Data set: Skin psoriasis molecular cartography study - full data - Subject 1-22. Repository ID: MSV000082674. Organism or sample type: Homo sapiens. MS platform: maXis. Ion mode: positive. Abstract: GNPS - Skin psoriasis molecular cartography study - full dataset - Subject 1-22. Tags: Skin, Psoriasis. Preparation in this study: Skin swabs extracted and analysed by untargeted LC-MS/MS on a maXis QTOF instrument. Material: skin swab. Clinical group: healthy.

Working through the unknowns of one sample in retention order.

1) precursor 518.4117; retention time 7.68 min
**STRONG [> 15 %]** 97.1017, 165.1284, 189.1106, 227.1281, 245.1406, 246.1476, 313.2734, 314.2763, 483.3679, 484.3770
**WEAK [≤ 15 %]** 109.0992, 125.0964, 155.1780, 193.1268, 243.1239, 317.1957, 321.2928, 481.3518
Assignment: Small ions: 165.1284 C11H17O+, 97.1017 C7H13+. No confident formula. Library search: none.

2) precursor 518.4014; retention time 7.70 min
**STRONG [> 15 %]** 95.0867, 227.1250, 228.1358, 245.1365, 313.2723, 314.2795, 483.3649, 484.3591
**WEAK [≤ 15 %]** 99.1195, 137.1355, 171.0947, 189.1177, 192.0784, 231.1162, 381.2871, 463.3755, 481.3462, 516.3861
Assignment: The ion is C28H56NO7+. Confidence 0.90.
Fragment ions: 484.3591 C27H50NO6+ (CH6O lost); 483.3649 C28H51O6+ (H2O + NH3 lost); 381.2871 C19H41O7+; 313.2723 C19H37O3+; 245.1365 C12H21O5+

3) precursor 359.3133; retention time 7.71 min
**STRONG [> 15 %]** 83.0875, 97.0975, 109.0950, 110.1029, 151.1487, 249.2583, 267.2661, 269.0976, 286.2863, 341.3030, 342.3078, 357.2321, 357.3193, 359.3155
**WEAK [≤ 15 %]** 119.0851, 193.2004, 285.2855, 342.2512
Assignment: Ion C21H43O4+, likely [M+H]+ of C21H42O4; structure open. Confidence 0.85.
Fragment ions: 359.3155 C21H43O4+ precursor; 341.3030 C21H41O3+ (H2O lost); 267.2661 C18H35O+ (C3H8O3 lost); 249.2583 C18H33+; 151.1487 C11H19+; 119.0851 C9H11+
